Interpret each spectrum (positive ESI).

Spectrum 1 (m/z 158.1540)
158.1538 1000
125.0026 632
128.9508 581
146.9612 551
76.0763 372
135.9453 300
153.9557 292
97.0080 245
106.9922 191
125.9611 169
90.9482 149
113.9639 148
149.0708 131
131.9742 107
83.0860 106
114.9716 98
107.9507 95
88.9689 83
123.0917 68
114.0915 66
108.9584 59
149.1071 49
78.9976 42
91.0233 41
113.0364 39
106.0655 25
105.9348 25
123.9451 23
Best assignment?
C9H20NO+; most likely C9H19NO as [M+H]+. No structure assigned. Some main peaks are unassigned, so the spectrum may be mixed. tR 136 s.

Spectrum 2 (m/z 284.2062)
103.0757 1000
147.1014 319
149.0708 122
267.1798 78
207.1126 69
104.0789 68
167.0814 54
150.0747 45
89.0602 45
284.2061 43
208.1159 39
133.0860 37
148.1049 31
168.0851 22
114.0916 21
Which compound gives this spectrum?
[M+NH4]+ of C12H26O6, probably 2,5,8,11,14,17-Hexaoxaoctadecane, COCCOCCOCCOCCOCCOC. tR 138 s.
Possible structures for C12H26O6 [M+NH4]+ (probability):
  81% 2,5,8,11,14,17-Hexaoxaoctadecane, COCCOCCOCCOCCOCCOC
  19% other

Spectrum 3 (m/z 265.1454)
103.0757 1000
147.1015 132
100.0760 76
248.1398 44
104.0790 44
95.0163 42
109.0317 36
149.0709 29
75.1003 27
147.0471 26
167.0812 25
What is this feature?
Low-mass fragments fit 103.0757 C5H11O2+. Formula: undetermined. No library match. tR 138 s.

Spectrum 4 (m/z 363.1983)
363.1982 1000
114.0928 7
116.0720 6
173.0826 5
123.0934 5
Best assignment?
Ion formula C15H32NaO8+; adduct and structure open. This ion alone may not settle the call. tR 138 s.

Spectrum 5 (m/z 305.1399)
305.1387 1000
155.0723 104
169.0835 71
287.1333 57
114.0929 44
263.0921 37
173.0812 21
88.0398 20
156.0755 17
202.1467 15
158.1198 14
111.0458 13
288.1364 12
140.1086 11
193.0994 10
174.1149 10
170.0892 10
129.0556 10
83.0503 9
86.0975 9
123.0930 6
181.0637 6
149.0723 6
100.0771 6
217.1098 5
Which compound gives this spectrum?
Low-mass fragments fit 173.0812 C8H13O4+, 88.0398 C3H6NO2+. Formula: undetermined. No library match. tR 139 s.

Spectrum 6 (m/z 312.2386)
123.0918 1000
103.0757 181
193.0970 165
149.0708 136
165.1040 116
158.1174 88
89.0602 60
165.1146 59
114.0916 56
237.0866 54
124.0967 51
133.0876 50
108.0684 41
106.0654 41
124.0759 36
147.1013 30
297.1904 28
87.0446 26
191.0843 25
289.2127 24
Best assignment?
Low-mass fragments fit 123.0918 C7H11N2+, 103.0757 C5H11O2+, 89.0602 C4H9O2+. Formula: undetermined. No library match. tR 139 s.

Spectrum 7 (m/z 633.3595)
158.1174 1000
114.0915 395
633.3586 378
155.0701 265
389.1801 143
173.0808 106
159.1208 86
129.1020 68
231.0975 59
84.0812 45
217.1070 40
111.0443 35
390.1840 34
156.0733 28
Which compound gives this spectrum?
Low-mass fragments fit 114.0915 C6H12NO+. Ranked ion formulas (unconfirmed): C30H53N2O12+, score 0.23. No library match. tR 140 s.

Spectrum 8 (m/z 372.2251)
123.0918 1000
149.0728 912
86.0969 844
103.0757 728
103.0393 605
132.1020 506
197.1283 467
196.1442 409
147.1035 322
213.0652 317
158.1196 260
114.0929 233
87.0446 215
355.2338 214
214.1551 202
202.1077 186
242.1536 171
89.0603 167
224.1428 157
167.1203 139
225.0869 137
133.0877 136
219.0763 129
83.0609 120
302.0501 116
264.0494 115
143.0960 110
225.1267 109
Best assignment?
Low-mass fragments fit 132.1020 C6H14NO2+, 123.0918 C7H11N2+, 103.0757 C5H11O2+, 103.0393 C4H7O3+, 89.0603 C4H9O2+, 87.0446 C4H7O2+, 86.0969 C5H12N+, 83.0609 C4H7N2+. Possible markers: 89.0603 (polyethylene glycol unit), 86.0969 (leucine or isoleucine immonium). Formula: undetermined. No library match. tR 140 s.

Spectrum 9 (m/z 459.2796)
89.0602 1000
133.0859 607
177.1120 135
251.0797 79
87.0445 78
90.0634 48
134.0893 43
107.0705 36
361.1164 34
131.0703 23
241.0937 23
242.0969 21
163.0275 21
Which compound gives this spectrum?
[M+H]+ of C20H42O11, probably decaethylene glycol, OCCOCCOCCOCCOCCOCCOCCOCCOCCOCCO. Likely class: Organooxygen compounds. tR 141 s.
Possible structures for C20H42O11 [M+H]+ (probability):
  90% decaethylene glycol, OCCOCCOCCOCCOCCOCCOCCOCCOCCOCCO
  10% other

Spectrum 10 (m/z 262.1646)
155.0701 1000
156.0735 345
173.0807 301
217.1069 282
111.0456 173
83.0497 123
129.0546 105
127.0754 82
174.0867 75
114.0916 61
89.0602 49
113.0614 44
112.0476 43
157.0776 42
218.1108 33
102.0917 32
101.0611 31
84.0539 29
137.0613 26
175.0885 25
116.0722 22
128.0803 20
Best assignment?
Neutral losses: C2H7N to 217.1069. Ion formula probably C12H24NO5+. This scan alone may not settle the call. Some main peaks are unassigned, so the spectrum may be mixed. tR 141 s.

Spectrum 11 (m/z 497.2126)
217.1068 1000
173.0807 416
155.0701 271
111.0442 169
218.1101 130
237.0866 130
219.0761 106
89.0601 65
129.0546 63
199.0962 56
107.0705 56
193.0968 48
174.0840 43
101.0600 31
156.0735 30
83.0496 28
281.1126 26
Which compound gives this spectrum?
Likely magnesium adduct ion: MgC17H37N4O9S+. tR 143 s.

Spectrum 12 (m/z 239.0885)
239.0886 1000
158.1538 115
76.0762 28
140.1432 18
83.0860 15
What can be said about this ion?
Ion formula C10H16NaO5+; adduct and structure open. This ion alone may not settle the call. tR 144 s.

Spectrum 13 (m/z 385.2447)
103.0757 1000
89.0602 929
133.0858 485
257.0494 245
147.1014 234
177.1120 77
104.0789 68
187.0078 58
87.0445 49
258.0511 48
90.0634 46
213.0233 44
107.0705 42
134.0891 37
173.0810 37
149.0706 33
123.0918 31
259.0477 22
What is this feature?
[M+H]+ of C17H36O9; best candidate, uncertain: COCCOCCOCCOCCOCCOCCOCCOCCO. Likely class: Organooxygen compounds. tR 144 s.
Possible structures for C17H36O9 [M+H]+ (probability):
  52% COCCOCCOCCOCCOCCOCCOCCOCCO
  48% other

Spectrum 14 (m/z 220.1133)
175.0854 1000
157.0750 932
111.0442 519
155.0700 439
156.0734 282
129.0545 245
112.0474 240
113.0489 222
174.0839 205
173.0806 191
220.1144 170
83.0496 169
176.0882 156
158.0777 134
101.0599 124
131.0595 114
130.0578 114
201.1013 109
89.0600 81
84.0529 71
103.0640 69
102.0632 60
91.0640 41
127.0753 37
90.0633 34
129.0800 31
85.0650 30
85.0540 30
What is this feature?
Low-mass fragments fit 101.0599 C5H9O2+, 89.0600 C4H9O2+, 83.0496 C5H7O+. Formula: undetermined. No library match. tR 146 s.

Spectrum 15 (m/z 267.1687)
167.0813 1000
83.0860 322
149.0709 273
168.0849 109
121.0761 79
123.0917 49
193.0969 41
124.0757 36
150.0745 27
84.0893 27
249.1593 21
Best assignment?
Ion formula probably C14H23N2O3+. tR 147 s.

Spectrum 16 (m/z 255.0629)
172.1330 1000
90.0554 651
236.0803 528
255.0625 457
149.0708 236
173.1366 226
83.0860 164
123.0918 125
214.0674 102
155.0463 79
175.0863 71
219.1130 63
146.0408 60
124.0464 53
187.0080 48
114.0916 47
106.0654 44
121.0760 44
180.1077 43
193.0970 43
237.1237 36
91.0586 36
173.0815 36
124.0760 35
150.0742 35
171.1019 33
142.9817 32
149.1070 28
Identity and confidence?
Ion formula C10H16KO5+; adduct and structure open. This ion alone may not settle the call. Some main peaks are unassigned, so the spectrum may be mixed. tR 148 s.

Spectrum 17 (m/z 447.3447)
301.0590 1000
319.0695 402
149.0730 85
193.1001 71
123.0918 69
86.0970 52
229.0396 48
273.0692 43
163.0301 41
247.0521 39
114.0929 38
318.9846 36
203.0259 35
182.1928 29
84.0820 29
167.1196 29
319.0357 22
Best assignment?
Low-mass fragments fit 123.0918 C7H11N2+, 86.0970 C5H12N+. Formula: undetermined. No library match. tR 148 s.

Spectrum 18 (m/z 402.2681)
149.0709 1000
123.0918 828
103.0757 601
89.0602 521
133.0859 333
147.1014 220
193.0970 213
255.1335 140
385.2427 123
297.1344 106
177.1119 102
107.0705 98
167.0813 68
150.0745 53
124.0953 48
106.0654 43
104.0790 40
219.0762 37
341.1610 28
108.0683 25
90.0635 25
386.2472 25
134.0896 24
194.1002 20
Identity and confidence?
Neutral losses: NH3 to 385.2427. C17H40NO9+; most likely C17H36O9 as [M+NH4]+. No structure assigned. Some main peaks are unassigned, so the spectrum may be mixed. tR 148 s.

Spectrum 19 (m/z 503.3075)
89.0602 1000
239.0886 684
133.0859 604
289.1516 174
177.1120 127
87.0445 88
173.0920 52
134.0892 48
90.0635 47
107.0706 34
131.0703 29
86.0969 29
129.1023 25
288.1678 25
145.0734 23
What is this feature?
[M+H]+ of C22H46O12; best candidate, uncertain: undecaethylene glycol, OCCOCCOCCOCCOCCOCCOCCOCCOCCOCCOCCO. Likely class: Organooxygen compounds. tR 149 s.
Possible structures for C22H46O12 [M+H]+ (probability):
  61% undecaethylene glycol, OCCOCCOCCOCCOCCOCCOCCOCCOCCOCCOCCO
  39% other

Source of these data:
Organism or sample type: Homo sapiens
Acquired on: Q Exactive
Study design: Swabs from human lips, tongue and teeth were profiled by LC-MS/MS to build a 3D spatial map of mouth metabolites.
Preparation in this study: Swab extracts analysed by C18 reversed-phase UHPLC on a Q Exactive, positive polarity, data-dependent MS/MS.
Material: mouth swab
Method: C18 RP-UHPLC, Q Exactive, positive mode
Study: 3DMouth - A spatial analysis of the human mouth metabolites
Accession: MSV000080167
